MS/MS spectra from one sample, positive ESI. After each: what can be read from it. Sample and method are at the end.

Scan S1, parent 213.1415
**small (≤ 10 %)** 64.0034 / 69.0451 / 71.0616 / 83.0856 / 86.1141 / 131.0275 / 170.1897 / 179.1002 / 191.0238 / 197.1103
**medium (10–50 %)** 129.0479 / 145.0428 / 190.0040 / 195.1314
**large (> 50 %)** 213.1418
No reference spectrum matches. Formula: undetermined. Mass differences fit H2O to 195.1314. Low-mass fragments fit 83.0856 C6H11+, 69.0451 C3H5N2+. Elutes at 288 s.

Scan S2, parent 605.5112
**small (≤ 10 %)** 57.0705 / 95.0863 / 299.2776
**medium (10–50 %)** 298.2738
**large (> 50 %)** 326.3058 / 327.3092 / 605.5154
Best ion formula, uncertain: C36H70NaO5+. This ion alone may not settle the call. Much of the strong signal is not assigned to this ion. Elutes at 298 s.

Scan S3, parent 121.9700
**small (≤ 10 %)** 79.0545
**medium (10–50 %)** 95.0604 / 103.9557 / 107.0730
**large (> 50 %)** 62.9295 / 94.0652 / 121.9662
Likely inorganic or metal-containing ion. (p = 0.80). Elutes at 290 s.

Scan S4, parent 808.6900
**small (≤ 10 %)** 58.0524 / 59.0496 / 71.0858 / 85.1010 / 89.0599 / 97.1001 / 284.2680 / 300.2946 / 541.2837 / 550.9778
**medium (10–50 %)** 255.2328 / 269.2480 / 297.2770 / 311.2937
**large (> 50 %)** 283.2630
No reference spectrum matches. Formula: undetermined. Low-mass fragments fit 89.0599 C4H9O2+, 85.1010 C6H13+, 71.0858 C5H11+, 59.0496 C3H7O+. Elutes at 287 s.

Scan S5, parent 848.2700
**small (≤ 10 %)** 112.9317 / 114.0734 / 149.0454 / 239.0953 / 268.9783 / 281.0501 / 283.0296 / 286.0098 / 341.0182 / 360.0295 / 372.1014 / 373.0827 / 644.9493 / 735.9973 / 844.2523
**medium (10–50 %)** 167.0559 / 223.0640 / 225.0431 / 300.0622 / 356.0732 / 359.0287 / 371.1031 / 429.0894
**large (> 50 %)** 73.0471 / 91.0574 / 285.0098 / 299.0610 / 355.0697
Likely siloxane background ion. (p = 0.95). Elutes at 297 s.

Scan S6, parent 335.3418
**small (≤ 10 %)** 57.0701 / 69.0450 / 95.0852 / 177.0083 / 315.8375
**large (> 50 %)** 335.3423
Best ion formula, uncertain: C22H43N2+. Class: Azoles. (p = 0.84). Elutes at 291 s.
Annotated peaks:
  57.0701 C4H9+
  69.0450 C3H5N2+
  95.0852 C7H11+
  335.3423 precursor

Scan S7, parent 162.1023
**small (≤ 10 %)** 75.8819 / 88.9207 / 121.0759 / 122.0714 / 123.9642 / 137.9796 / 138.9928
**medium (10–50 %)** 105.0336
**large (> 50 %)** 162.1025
Composition C9H12N3+; not identified further. A better scan would help confirm this. Elutes at 297 s.

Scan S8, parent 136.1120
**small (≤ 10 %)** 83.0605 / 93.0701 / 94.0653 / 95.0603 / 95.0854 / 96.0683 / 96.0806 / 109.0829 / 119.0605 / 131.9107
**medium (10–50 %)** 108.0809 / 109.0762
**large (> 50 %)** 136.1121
Composition C9H14N+; not identified further. Elutes at 298 s.

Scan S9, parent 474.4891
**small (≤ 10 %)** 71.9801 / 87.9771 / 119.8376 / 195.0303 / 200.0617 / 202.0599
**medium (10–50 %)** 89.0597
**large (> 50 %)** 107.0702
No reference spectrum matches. Formula: undetermined. Low-mass fragments fit 107.0702 C4H11O3+, 89.0597 C4H9O2+. Elutes at 298 s.

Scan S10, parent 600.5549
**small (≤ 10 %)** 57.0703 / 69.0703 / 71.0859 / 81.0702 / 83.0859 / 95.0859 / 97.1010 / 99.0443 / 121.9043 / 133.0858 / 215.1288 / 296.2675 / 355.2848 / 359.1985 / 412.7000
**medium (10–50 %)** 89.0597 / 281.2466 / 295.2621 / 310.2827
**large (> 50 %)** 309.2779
Best ion formula, uncertain: C36H74NO5+. (p = 0.73). Elutes at 295 s.
Annotated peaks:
  69.0703 C5H9+
  71.0859 C5H11+
  95.0859 C7H11+
  281.2466 C18H33O2+
  295.2621 C19H35O2+
  309.2779 C20H37O2+

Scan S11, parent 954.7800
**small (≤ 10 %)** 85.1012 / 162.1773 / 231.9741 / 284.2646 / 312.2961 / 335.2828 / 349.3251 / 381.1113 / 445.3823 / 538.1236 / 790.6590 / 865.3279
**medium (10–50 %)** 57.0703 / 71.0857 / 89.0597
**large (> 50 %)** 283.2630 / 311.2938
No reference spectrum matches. Formula: undetermined. Low-mass fragments fit 89.0597 C4H9O2+, 85.1012 C6H13+, 71.0857 C5H11+, 57.0703 C4H9+. Elutes at 298 s.

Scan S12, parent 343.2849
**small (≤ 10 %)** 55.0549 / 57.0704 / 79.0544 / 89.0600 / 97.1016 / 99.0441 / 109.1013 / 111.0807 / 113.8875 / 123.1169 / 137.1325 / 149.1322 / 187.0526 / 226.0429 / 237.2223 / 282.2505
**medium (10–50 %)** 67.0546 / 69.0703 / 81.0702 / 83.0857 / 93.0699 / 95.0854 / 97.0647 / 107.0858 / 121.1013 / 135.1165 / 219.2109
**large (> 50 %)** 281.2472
Tentatively 2-(2-hydroxyethoxy)ethyl (Z)-hexadec-9-enoate, CCCCCCC=CCCCCCCCC(=O)OCCOCCO or a related isomer (C20H38O4, [M+H]+). (p = 0.57). Elutes at 289 s.
Annotated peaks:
  55.0549 C4H7+
  57.0704 C4H9+
  67.0546 C5H7+
  69.0703 C5H9+
  79.0544 C6H7+
  81.0702 C6H9+
  83.0857 C6H11+
  93.0699 C7H9+
  95.0854 C7H11+
  97.0647 C6H9O+
  97.1016 C7H13+
  99.0441 C5H7O2+
  107.0858 C8H11+
  109.1013 C8H13+
  111.0807 C7H11O+
  121.1013 C9H13+
  123.1169 C9H15+
  135.1165 C10H15+
  137.1325 C10H17+
  149.1322 C11H17+ loss of C9H22O4
  237.2223 C16H29O+ loss of C4H10O3
  281.2472 C18H33O2+ loss of C2H6O2
Ranked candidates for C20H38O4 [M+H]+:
  2-(2-hydroxyethoxy)ethyl (Z)-hexadec-9-enoate, CCCCCCC=CCCCCCCCC(=O)OCCOCCO 57%
  none of these 43%

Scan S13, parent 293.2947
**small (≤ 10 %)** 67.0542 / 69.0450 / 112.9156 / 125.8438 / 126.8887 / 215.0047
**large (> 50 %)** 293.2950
Best ion formula, uncertain: C19H37N2+. Elutes at 288 s.

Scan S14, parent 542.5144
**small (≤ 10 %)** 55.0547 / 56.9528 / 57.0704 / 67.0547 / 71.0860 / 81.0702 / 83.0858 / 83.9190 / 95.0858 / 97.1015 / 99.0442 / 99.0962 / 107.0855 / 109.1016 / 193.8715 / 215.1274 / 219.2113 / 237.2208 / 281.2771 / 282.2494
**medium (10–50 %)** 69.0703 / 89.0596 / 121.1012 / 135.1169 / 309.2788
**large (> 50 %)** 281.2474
Best ion formula, uncertain: C33H68NO4+. (p = 0.60). Elutes at 288 s.
Annotated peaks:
  57.0704 C4H9+
  67.0547 C5H7+
  69.0703 C5H9+
  71.0860 C5H11+
  81.0702 C6H9+
  83.0858 C6H11+
  95.0858 C7H11+
  97.1015 C7H13+
  99.0442 C5H7O2+
  107.0855 C8H11+
  109.1016 C8H13+
  121.1012 C9H13+
  135.1169 C10H15+
  215.1274 C11H19O4+
  219.2113 C16H27+
  237.2208 C16H29O+
  281.2474 C18H33O2+

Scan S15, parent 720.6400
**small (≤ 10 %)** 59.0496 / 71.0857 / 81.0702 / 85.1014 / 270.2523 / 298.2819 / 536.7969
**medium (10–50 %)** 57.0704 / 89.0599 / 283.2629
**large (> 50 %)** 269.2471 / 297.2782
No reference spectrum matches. Tentative formulas, best first: C47H82N3O2+ (score 0.15, explains 85%); C45H87NO3P+ (score 0.09, explains 85%). Low-mass fragments fit 89.0599 C4H9O2+, 85.1014 C6H13+, 81.0702 C6H9+, 71.0857 C5H11+, 57.0704 C4H9+. Elutes at 291 s.

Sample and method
Instrument: Q Exactive
Sample: run type: blank
Title: ABX 3D Mouse Plates 22-28
Keywords: 3DMouse
Accession: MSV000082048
